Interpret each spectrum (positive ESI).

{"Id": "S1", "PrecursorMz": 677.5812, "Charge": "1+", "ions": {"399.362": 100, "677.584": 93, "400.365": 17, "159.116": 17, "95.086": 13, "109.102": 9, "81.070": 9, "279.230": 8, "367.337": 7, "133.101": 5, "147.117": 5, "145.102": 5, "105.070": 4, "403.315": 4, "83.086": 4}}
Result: Ion formula probably C44H78NaO3+. It comes off at 13.4 min.
Peak assignments: 81.070 C6H9+; 83.086 C6H11+; 95.086 C7H11+; 105.070 C8H9+; 109.102 C8H13+; 133.101 C10H13+; 145.102 C11H13+; 147.117 C11H15+; 159.116 C12H15+; 279.230 C16H32NaO2+; 677.584 C44H78NaO3+ precursor

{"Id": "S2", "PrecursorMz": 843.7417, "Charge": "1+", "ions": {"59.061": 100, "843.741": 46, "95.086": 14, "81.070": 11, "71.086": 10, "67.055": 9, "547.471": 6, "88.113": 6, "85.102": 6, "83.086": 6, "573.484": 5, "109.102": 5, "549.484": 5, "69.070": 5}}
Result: Composition C52H100NaO6+; not identified further. This ion alone may not settle the call. Some main peaks are unassigned, so the spectrum may be mixed. It comes off at 13.4 min.

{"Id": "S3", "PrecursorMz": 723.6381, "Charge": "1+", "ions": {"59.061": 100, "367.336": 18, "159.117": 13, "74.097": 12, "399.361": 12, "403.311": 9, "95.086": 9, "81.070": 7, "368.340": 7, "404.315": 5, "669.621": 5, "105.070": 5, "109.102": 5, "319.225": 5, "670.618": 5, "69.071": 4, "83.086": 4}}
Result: Low-mass fragments fit 109.102 C8H13+, 105.070 C8H9+, 95.086 C7H11+, 81.070 C6H9+, 74.097 C4H12N+, 59.061 C2H7N2+. It comes off at 13.5 min.

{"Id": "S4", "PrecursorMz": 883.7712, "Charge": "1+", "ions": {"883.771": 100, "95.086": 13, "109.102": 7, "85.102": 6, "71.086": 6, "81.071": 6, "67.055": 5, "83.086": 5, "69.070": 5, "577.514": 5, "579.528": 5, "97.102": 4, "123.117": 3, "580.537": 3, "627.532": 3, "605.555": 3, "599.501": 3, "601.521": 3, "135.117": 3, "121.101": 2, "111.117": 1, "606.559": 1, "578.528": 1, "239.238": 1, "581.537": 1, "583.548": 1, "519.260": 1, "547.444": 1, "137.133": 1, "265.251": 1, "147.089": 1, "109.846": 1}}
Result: Ion C55H104NaO6+, likely [M+Na]+ of C55H104O6; structure open. Likely class: Glycerolipids. It comes off at 13.5 min.
Peak assignments: 67.055 C5H7+; 69.070 C5H9+; 71.086 C5H11+; 81.071 C6H9+; 83.086 C6H11+; 85.102 C6H13+; 95.086 C7H11+; 97.102 C7H13+; 109.102 C8H13+; 111.117 C8H15+; 121.101 C9H13+; 123.117 C9H15+; 135.117 C10H15+; 137.133 C10H17+; 239.238 C16H31O+; 265.251 C16H34NaO+; 577.514 C35H70NaO4+; 599.501 C37H68NaO4+; 605.555 C39H73O4+; 627.532 C39H72NaO4+; 883.771 C55H104NaO6+ precursor

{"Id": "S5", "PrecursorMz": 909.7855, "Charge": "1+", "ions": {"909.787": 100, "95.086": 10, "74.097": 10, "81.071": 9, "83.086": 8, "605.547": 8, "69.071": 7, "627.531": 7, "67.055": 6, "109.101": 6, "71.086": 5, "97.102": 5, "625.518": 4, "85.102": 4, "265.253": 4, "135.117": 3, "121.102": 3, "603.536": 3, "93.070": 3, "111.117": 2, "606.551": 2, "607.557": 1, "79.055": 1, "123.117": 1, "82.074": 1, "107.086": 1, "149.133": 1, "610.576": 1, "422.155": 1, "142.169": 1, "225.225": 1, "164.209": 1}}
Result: Ion formula probably C57H106NaO6+. It comes off at 13.5 min.
Peak assignments: 67.055 C5H7+; 69.071 C5H9+; 71.086 C5H11+; 79.055 C6H7+; 81.071 C6H9+; 83.086 C6H11+; 85.102 C6H13+; 93.070 C7H9+; 95.086 C7H11+; 97.102 C7H13+; 107.086 C8H11+; 109.101 C8H13+; 111.117 C8H15+; 121.102 C9H13+; 123.117 C9H15+; 135.117 C10H15+; 149.133 C11H17+; 265.253 C18H33O+; 605.547 C37H74NaO4+; 625.518 C39H70NaO4+; 627.531 C39H72NaO4+; 909.787 C57H106NaO6+ precursor

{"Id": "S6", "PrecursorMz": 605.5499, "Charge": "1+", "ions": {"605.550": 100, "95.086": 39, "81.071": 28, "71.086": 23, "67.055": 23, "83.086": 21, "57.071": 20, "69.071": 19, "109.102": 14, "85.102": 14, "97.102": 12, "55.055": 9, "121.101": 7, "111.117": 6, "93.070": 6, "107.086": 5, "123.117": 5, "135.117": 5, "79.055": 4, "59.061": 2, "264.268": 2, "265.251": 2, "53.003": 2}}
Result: Ion formula probably C39H73O4+. Likely class: Glycerolipids. It comes off at 13.5 min.
Peak assignments: 53.003 C3HO+; 55.055 C4H7+; 57.071 C4H9+; 67.055 C5H7+; 69.071 C5H9+; 71.086 C5H11+; 79.055 C6H7+; 81.071 C6H9+; 83.086 C6H11+; 85.102 C6H13+; 93.070 C7H9+; 95.086 C7H11+; 97.102 C7H13+; 107.086 C8H11+; 109.102 C8H13+; 111.117 C8H15+; 121.101 C9H13+; 123.117 C9H15+; 135.117 C10H15+; 265.251 C18H33O+; 605.550 C39H73O4+ precursor

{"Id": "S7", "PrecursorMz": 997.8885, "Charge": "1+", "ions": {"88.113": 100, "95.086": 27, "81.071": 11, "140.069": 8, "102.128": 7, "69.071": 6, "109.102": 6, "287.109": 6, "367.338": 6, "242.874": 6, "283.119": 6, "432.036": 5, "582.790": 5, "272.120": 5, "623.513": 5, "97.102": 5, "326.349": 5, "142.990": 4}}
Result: Ion formula probably C63H117N2O6+. This ion alone may not settle the call. It comes off at 13.6 min.
Peak assignments: 69.071 C5H9+; 81.071 C6H9+; 88.113 C5H14N+; 95.086 C7H11+; 97.102 C7H13+; 102.128 C6H16N+; 109.102 C8H13+; 283.119 C14H19O6+; 287.109 C20H15O2+; 367.338 C27H43+

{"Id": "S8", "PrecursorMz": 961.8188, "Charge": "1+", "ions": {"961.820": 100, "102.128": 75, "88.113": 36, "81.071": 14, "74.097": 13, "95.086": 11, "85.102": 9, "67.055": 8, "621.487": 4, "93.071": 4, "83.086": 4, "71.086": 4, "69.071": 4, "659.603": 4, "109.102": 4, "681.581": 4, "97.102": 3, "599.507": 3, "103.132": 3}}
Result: Composition C61H110NaO6+; not identified further. It comes off at 13.6 min.

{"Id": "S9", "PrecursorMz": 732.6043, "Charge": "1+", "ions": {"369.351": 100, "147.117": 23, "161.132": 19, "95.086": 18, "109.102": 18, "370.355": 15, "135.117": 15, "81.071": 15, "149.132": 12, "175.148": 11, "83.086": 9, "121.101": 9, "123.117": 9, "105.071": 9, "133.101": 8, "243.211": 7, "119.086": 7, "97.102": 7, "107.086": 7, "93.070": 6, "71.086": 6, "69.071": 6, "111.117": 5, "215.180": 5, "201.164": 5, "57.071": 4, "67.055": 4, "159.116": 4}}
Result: Ion formula probably C47H83KNO2+. This ion alone may not settle the call. It comes off at 13.7 min.
Peak assignments: 57.071 C4H9+; 67.055 C5H7+; 69.071 C5H9+; 71.086 C5H11+; 81.071 C6H9+; 83.086 C6H11+; 93.070 C7H9+; 95.086 C7H11+; 97.102 C7H13+; 105.071 C8H9+; 107.086 C8H11+; 109.102 C8H13+; 111.117 C8H15+; 119.086 C9H11+; 121.101 C9H13+; 123.117 C9H15+; 133.101 C10H13+; 135.117 C10H15+; 147.117 C11H15+; 149.132 C11H17+; 159.116 C12H15+; 161.132 C12H17+; 175.148 C13H19+; 201.164 C15H21+; 215.180 C16H23+; 243.211 C18H27+; 369.351 C27H45+

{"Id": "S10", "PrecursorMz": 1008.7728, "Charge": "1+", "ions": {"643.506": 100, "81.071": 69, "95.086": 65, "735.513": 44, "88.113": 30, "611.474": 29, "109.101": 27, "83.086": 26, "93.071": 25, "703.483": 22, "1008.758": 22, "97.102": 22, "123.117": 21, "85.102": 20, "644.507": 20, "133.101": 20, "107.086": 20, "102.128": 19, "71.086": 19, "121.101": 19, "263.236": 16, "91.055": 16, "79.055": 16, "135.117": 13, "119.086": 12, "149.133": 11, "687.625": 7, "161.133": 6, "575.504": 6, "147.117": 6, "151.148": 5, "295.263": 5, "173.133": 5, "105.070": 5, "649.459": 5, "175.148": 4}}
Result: Low-mass fragments fit 161.133 C12H17+, 149.133 C11H17+, 147.117 C11H15+, 135.117 C10H15+, 133.101 C10H13+, 123.117 C9H15+, 121.101 C9H13+, 119.086 C9H11+, 109.101 C8H13+, 107.086 C8H11+, 102.128 C6H16N+, 97.102 C7H13+, 95.086 C7H11+, 93.071 C7H9+, 91.055 C7H7+, 88.113 C5H14N+, 85.102 C6H13+, 83.086 C6H11+, 81.071 C6H9+, 79.055 C6H7+, 71.086 C5H11+. It comes off at 13.7 min.

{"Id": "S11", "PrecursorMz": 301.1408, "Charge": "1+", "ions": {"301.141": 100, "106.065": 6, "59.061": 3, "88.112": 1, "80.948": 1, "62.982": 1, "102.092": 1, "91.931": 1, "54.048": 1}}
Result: Ion formula probably C16H22NaO4+. This scan alone may not settle the call. It comes off at 13.8 min.

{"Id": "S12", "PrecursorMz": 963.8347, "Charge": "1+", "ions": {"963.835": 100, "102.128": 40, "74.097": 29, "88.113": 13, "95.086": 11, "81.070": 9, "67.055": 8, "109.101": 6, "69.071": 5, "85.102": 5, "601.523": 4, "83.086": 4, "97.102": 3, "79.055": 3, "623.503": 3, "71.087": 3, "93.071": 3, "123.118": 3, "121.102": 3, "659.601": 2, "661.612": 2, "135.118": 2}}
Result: Composition C61H112NaO6+; not identified further. This ion alone may not settle the call. It comes off at 13.8 min.

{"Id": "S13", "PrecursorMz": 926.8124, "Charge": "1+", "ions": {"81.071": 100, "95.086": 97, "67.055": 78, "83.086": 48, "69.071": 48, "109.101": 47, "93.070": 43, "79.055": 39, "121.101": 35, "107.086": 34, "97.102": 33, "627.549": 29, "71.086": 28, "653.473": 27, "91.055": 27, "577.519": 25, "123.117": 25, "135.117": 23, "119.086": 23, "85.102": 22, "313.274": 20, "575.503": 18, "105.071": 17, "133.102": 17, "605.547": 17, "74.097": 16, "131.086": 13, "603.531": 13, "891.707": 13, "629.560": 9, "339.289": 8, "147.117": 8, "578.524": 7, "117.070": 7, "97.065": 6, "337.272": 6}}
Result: Ion formula probably C59H106NO6+. Likely class: Glycerolipids. What was isolated is the M+2 isotope of that ion. It comes off at 13.8 min.

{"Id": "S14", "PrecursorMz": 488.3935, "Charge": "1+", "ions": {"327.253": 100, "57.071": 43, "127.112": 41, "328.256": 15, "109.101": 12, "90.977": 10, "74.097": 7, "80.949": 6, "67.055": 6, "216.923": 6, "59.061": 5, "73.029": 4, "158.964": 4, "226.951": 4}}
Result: Ion formula probably C27H54NO6+. It comes off at 13.9 min.
Peak assignments: 57.071 C4H9+; 67.055 C5H7+; 73.029 C3H5O2+; 109.101 C8H13+; 127.112 C8H15O+; 327.253 C19H35O4+ (loss of C8H19NO2)

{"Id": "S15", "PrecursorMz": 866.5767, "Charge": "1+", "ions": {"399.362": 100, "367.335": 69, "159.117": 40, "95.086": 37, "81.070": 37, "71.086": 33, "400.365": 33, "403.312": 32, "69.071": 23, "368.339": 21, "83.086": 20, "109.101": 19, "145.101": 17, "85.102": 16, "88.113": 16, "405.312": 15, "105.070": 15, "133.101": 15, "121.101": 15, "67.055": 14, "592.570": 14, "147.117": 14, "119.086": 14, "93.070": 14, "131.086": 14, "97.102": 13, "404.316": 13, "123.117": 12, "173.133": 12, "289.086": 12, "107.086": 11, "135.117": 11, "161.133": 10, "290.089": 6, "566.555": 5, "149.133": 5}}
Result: Low-mass fragments fit 173.133 C13H17+, 161.133 C12H17+, 149.133 C11H17+, 145.101 C11H13+, 135.117 C10H15+, 133.101 C10H13+, 131.086 C10H11+, 123.117 C9H15+, 121.101 C9H13+, 119.086 C9H11+, 109.101 C8H13+, 107.086 C8H11+, 105.070 C8H9+, 97.102 C7H13+, 95.086 C7H11+, 93.070 C7H9+, 88.113 C5H14N+, 85.102 C6H13+, 83.086 C6H11+, 81.070 C6H9+, 71.086 C5H11+, 69.071 C5H9+, 67.055 C5H7+. It comes off at 13.9 min.

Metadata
Organism: Homo sapiens
Sample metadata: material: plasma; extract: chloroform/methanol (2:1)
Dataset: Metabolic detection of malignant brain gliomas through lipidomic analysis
Keywords: Malignant brain gliomas, Lipidomics
